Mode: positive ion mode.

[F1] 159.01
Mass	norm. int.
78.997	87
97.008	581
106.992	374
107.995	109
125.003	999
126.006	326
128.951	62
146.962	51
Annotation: Reads as calcium adduct ion (CaC6H5N3+). (p = 0.62). tR 5.6 min.

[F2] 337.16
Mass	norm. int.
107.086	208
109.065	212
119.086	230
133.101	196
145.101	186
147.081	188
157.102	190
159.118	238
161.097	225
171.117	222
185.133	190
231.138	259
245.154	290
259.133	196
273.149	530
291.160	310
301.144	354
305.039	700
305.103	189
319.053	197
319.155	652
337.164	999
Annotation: Reads as calcium adduct ion (CaC13H31NO4S+). (p = 0.57). tR 6.0 min.

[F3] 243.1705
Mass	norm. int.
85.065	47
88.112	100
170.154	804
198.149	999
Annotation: Small ions: 170.154 C10H20NO+, 88.112 C5H14N+. tR 5.8 min.

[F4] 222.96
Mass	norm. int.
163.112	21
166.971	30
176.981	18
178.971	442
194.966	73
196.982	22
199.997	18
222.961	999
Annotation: Reads as inorganic or metal-containing ion. (p = 0.80). tR 5.7 min.

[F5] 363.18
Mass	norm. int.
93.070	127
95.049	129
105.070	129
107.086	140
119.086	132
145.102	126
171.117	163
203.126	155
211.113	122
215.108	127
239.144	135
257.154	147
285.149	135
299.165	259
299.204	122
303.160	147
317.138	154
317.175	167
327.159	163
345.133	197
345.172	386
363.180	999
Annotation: Small ions: 171.117 C13H15+, 145.102 C11H13+, 119.086 C9H11+, 107.086 C8H11+, 105.070 C8H9+, 95.049 C6H7O+, 93.070 C7H9+. tR 6.1 min.

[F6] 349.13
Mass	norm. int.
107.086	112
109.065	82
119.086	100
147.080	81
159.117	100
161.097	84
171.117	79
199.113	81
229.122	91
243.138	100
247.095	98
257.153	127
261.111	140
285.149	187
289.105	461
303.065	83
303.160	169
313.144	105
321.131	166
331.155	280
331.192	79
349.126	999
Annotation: Reads as metal adduct ion. (p = 0.54). tR 5.9 min.

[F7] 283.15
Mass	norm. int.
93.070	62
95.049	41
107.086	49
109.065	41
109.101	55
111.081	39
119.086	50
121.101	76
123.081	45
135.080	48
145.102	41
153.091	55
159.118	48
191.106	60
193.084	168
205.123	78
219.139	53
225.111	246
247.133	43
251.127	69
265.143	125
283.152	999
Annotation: Small ions: 159.118 C12H15+, 121.101 C9H13+, 119.086 C9H11+, 111.081 C7H11O+, 109.101 C8H13+, 107.086 C8H11+, 93.070 C7H9+. tR 6.1 min.

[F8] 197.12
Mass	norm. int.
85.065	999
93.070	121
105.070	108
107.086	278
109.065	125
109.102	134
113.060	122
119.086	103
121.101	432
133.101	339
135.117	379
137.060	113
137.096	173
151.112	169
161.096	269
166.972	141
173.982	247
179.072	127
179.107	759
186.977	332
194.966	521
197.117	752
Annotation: Unknown. tR 5.6 min.

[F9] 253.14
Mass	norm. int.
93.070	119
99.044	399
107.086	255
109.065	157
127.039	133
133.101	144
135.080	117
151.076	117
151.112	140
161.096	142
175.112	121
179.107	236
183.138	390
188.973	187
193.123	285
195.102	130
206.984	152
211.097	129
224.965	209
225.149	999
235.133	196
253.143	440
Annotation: Small ions: 99.044 C5H7O2+. tR 6.4 min.

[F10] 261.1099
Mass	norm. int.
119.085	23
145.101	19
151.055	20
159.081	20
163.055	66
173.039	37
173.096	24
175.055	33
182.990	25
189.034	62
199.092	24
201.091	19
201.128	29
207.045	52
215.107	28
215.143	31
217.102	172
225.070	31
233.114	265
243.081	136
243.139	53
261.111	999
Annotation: Small ions: 145.101 C11H13+, 119.085 C9H11+. tR 6.3 min.

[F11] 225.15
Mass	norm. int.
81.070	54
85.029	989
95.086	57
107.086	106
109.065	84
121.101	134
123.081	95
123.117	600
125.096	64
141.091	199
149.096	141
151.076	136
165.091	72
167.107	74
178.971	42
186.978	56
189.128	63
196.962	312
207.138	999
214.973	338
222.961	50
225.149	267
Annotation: Small ions: 167.107 C10H15O2+, 165.091 C10H13O2+, 151.076 C9H11O2+, 149.096 C10H13O+, 141.091 C8H13O2+, 125.096 C8H13O+, 123.117 C9H15+, 123.081 C8H11O+, 121.101 C9H13+, 109.065 C7H9O+, 107.086 C8H11+, 95.086 C7H11+, 85.029 C4H5O2+, 81.070 C6H9+. tR 5.9 min.

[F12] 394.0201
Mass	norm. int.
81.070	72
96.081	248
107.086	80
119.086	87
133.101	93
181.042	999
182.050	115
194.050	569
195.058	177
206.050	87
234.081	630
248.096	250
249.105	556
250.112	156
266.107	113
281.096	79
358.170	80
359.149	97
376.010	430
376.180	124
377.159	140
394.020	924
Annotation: Small ions: 133.101 C10H13+, 119.086 C9H11+, 107.086 C8H11+, 96.081 C6H10N+, 81.070 C6H9+. tR 6.1 min.

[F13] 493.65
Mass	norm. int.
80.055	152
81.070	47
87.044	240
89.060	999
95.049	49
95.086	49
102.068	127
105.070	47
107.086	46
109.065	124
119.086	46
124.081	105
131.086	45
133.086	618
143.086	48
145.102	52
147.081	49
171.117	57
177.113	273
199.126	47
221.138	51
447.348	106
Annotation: Small ions: 171.117 C13H15+, 145.102 C11H13+, 133.086 C6H13O3+, 109.065 C7H9O+, 89.060 C4H9O2+, 87.044 C4H7O2+. Often a marker: 133.086 (polyethylene glycol unit), 89.060 (polyethylene glycol unit); isomers are possible. tR 6.2 min.

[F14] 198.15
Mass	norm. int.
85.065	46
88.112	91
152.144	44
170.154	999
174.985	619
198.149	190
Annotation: Small ions: 170.154 C10H20NO+, 88.112 C5H14N+. tR 5.6 min.

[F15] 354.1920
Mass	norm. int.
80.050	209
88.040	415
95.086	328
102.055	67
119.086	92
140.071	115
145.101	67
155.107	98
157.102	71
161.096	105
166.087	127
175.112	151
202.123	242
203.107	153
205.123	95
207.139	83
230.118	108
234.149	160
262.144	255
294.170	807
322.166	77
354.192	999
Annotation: Small ions: 157.102 C12H13+, 155.107 C9H15O2+, 145.101 C11H13+, 140.071 C7H10NO2+, 119.086 C9H11+, 102.055 C4H8NO2+, 95.086 C7H11+, 88.040 C3H6NO2+, 80.050 C5H6N+. tR 5.7 min.

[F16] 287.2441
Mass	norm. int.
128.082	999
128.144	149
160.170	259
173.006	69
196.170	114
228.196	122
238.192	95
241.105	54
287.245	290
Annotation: Small ions: 160.170 C9H22NO+, 128.144 C8H18N+, 128.082 C5H10N3O+. tR 6.0 min.

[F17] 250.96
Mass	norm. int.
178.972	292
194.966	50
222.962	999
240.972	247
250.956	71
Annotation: Reads as inorganic or metal-containing ion. (p = 0.80). tR 5.9 min.

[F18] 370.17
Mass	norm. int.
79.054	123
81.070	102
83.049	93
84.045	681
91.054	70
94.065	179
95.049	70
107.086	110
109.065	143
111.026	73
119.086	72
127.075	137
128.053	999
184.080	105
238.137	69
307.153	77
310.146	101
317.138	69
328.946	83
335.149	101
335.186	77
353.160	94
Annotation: Small ions: 127.075 C7H11O2+, 119.086 C9H11+, 109.065 C7H9O+, 107.086 C8H11+, 95.049 C6H7O+, 94.065 C6H8N+, 91.054 C7H7+, 84.045 C4H6NO+, 83.049 C5H7O+, 81.070 C6H9+, 79.054 C6H7+. Often a marker: 84.045 (glutamate or glutamine fragment); isomers are possible. tR 6.3 min.

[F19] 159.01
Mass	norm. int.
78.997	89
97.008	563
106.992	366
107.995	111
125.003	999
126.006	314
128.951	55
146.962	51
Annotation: Reads as calcium adduct ion (CaC6H5N3+). (p = 0.62). tR 6.0 min.

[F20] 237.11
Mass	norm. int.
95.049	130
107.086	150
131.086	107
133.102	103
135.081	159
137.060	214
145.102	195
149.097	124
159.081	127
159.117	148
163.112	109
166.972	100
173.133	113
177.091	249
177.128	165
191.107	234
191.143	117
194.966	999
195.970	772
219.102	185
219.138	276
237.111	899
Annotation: Small ions: 107.086 C8H11+, 95.049 C6H7O+. tR 5.9 min.

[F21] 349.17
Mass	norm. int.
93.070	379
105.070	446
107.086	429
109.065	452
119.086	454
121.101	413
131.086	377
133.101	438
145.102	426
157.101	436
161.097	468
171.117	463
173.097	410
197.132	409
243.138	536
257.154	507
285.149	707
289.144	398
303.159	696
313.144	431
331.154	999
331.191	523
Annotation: Reads as calcium adduct ion (CaC15H32NO3Cl+). (p = 0.51). tR 6.2 min.

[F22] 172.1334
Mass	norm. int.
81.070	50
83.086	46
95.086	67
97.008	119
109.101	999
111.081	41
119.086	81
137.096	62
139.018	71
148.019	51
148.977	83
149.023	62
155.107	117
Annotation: Small ions: 155.107 C9H15O2+, 109.101 C8H13+, 95.086 C7H11+, 81.070 C6H9+. tR 5.8 min.

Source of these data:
Source given for the study: Pseudonitzschia
MS platform: Q-Exactive
Study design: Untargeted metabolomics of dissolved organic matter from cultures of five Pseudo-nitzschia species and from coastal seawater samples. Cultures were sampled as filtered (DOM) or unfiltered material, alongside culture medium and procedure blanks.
This injection: extract: unfiltered; setting: coastal seawater site; material: coastal seawater dissolved organic matter
Dataset: Pseudonitzschia Metabolomes
Keywords: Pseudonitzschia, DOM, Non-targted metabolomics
